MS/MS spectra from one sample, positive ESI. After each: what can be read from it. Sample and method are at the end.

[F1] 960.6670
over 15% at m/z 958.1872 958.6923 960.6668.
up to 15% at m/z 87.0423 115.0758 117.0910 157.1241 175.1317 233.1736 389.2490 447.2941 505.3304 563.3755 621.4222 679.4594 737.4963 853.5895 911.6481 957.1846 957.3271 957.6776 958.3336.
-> Fragments with one fitting formula: 117.0910 C6H13O2+, 115.0758 C6H11O2+. Observed at 9.7 min.

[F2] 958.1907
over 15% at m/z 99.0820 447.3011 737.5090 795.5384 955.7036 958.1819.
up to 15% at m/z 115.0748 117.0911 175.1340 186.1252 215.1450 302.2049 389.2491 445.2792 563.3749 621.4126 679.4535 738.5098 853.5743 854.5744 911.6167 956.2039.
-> Fragments with one fitting formula: 117.0911 C6H13O2+. Observed at 9.7 min.

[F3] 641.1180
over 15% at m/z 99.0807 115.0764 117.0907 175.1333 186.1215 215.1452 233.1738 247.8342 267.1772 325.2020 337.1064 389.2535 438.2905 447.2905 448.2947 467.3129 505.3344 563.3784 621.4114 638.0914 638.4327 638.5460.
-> Fragments with one fitting formula: 117.0907 C6H13O2+, 99.0807 C6H11O+. Observed at 9.7 min.

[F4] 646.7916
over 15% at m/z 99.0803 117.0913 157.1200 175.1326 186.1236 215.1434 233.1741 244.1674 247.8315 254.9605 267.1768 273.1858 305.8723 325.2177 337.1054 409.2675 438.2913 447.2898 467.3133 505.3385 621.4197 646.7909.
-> Fragments with one fitting formula: 117.0913 C6H13O2+, 99.0803 C6H11O+. Observed at 9.7 min.

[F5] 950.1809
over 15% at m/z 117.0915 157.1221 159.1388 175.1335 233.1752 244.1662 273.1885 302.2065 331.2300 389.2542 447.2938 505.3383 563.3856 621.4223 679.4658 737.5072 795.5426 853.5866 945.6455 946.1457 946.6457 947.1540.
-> Fragments with one fitting formula: 157.1221 C9H17O2+, 117.0915 C6H13O2+. Observed at 9.7 min.

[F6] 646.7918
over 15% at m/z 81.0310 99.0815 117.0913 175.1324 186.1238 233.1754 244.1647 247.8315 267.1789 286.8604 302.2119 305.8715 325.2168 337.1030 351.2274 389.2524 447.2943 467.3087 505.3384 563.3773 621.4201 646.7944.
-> Fragments with one fitting formula: 117.0913 C6H13O2+. Observed at 9.7 min.

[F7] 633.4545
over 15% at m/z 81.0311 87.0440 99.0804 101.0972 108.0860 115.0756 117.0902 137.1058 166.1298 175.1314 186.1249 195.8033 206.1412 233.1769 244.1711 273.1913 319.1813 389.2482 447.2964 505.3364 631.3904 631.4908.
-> Fragments with one fitting formula: 115.0756 C6H11O2+, 99.0804 C6H11O+, 87.0440 C4H7O2+. Observed at 9.8 min.

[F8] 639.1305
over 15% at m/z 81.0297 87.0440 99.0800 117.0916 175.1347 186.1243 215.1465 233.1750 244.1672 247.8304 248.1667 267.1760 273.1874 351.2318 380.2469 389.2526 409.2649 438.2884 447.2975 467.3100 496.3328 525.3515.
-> Fragments with one fitting formula: 117.0916 C6H13O2+, 87.0440 C4H7O2+. Observed at 9.8 min.

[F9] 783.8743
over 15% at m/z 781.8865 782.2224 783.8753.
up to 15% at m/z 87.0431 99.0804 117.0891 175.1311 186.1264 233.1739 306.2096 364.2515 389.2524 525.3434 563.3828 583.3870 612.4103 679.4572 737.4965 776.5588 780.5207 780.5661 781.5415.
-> Fragments with one fitting formula: 99.0804 C6H11O+. Observed at 9.8 min.

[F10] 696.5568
over 15% at m/z 416.3172 [C26H42NO3+] 417.3210.
up to 15% at m/z 147.1181 161.1317 163.1513 213.1648 252.1615 323.2735 [C24H35+] 341.2867 342.2827 414.3050 418.3246 694.9807.
-> Best ion formula, uncertain: C44H74NO5+. A better scan would help confirm this. Estimated probability 0.87. Observed at 9.8 min.
Possible structures for C44H73NO5 [M+H]+ (probability): CCCCCC=CCC=CCCCCCCCC(=O)OC1CCC2(C)C(CCC3C2CCC2(C)C(C(C)CCC(=O)NCC(=O)O)CCC32)C1 (0.17); other (0.83)

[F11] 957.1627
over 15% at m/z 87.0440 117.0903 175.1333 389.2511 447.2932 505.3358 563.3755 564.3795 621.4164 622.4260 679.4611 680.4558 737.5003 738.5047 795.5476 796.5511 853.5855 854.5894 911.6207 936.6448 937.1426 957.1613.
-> Fragments with one fitting formula: 87.0440 C4H7O2+. Observed at 9.8 min.

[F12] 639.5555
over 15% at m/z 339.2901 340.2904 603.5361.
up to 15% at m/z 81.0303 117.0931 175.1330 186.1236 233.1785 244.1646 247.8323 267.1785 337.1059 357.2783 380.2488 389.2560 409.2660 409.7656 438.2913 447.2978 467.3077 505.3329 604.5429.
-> Ranked ion formulas (unconfirmed): C39H75O6+, score 0.26. Observed at 9.8 min.

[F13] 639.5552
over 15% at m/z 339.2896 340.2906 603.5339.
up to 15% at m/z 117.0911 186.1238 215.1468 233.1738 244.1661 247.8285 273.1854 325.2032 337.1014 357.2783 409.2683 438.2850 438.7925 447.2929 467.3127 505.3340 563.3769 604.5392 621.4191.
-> Ranked ion formulas (unconfirmed): C39H75O6+, score 0.53. If right, neutral C39H74O6, [M+H]+. Assuming C39H75O6+: assigned ions: 603.5339 C39H71O4+, 339.2896 C21H39O3+, 273.1854 C18H25O2+, 233.1738 C12H25O4+, 117.0911 C6H13O2+. Losses from the precursor: 2 H2O to 603.5339. Observed at 9.9 min.

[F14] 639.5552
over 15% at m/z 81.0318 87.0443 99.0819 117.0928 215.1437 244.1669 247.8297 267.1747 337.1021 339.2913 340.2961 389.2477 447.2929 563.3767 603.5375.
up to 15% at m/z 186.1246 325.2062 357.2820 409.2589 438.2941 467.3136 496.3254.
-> Best ion formula, uncertain: C39H75O6+. Much of the strong signal is not assigned to this ion. Observed at 9.9 min.

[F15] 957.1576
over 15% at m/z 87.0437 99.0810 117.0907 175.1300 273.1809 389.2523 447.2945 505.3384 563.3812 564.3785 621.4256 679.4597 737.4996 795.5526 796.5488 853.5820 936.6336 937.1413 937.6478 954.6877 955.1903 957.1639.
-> Fragments with one fitting formula: 117.0907 C6H13O2+, 99.0810 C6H11O+, 87.0437 C4H7O2+. Observed at 9.9 min.

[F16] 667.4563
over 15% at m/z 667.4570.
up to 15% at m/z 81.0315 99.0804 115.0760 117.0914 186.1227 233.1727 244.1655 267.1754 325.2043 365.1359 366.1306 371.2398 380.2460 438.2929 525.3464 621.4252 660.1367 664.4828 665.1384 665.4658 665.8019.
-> Fragments with one fitting formula: 117.0914 C6H13O2+, 115.0760 C6H11O2+, 99.0804 C6H11O+. Observed at 9.9 min.

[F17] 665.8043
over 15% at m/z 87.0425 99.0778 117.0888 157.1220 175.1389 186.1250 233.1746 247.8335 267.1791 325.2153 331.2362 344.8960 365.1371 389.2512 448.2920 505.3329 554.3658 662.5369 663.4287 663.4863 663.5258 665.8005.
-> Likely inorganic or metal-containing ion. A better scan would help confirm this. Estimated probability 0.50. Observed at 9.9 min.

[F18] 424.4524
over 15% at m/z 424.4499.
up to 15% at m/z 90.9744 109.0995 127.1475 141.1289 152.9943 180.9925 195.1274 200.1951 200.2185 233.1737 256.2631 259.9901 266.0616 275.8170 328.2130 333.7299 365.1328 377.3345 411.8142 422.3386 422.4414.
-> Best ion formula, uncertain: C28H58NO+. A better scan would help confirm this. Observed at 9.9 min.

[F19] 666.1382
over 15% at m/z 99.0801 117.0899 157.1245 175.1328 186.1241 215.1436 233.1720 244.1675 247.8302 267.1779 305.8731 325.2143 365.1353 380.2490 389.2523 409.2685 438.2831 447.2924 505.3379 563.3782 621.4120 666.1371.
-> Likely inorganic or metal-containing ion. A better scan would help confirm this. Estimated probability 0.73. Observed at 9.9 min.

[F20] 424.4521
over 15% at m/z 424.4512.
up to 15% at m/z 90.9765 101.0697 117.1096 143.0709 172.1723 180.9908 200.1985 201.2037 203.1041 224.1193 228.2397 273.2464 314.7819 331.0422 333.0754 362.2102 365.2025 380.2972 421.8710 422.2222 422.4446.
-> Best ion formula, uncertain: C28H58NO+. A better scan would help confirm this. Observed at 9.9 min.

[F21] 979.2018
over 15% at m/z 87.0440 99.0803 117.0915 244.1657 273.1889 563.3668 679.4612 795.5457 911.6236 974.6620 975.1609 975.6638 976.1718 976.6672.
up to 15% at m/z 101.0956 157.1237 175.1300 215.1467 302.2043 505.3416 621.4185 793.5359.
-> Fragments with one fitting formula: 117.0915 C6H13O2+, 99.0803 C6H11O+, 87.0440 C4H7O2+. Observed at 9.9 min.

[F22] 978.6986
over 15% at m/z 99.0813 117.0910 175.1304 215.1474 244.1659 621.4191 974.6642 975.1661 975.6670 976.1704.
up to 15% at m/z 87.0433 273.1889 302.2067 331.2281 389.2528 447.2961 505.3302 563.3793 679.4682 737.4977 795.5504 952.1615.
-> Fragments with one fitting formula: 117.0910 C6H13O2+. Observed at 10.0 min.

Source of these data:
Sample origin: Homo sapiens
Mass spectrometer: maXis
Study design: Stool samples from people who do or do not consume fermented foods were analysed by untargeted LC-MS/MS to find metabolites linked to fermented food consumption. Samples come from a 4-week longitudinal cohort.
Material: feces
Data set: Danone fermentation study
